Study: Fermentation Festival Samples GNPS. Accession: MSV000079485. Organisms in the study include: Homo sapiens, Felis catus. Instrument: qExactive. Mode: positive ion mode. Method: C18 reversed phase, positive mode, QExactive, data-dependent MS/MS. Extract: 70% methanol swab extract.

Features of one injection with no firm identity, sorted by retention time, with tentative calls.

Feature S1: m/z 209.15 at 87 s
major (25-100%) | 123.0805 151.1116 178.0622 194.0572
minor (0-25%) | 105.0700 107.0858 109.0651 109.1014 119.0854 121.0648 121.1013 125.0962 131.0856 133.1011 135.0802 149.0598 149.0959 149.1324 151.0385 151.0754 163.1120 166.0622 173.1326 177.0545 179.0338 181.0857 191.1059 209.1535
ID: Unassigned.

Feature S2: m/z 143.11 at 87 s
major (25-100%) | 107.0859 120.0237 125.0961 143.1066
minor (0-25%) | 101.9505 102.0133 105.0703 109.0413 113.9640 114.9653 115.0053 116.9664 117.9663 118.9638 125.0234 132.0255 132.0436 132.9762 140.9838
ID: No confident match or formula.

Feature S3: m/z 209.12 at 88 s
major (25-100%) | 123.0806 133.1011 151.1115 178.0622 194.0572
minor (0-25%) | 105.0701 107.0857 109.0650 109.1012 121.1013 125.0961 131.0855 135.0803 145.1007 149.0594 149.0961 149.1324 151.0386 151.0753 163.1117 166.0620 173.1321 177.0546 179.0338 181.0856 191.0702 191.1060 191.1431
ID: Not annotated.
